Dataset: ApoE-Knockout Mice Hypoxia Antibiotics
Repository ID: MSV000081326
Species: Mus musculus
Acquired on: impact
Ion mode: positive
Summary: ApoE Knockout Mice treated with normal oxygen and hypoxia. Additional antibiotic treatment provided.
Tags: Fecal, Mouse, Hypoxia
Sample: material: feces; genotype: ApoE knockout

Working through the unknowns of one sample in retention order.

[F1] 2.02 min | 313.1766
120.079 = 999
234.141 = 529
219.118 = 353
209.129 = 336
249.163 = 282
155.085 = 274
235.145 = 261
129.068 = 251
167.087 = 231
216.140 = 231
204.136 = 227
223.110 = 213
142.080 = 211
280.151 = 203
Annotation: No annotation.

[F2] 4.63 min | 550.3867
184.073 = 999
104.106 = 323 "C5H14NO+"
185.075 = 161
550.384 = 72 "C28H57NO7P+ (precursor)"
124.998 = 67 "C2H6O4P+"
488.279 = 48
146.982 = 46
105.096 = 38
143.010 = 36
534.401 = 34
86.099 = 32
81.033 = 31
534.329 = 30
343.236 = 28
Annotation: Tentatively the lipid LPC 20:1 (C28H56NO7P, [M+H]+). This scan alone may not settle the call. Confidence 0.55.

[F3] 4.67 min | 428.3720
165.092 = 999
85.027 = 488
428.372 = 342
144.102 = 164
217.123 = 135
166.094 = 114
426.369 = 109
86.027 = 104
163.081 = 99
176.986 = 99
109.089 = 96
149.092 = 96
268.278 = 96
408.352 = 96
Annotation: Best ion formula, uncertain: C25H50NO4+.

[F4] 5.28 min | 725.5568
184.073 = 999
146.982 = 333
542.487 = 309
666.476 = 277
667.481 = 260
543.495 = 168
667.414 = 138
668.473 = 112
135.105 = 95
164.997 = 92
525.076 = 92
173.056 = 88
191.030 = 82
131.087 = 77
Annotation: Tentatively the lipid SM 36:4;O2 (C41H77N2O6P, [M+H]+).
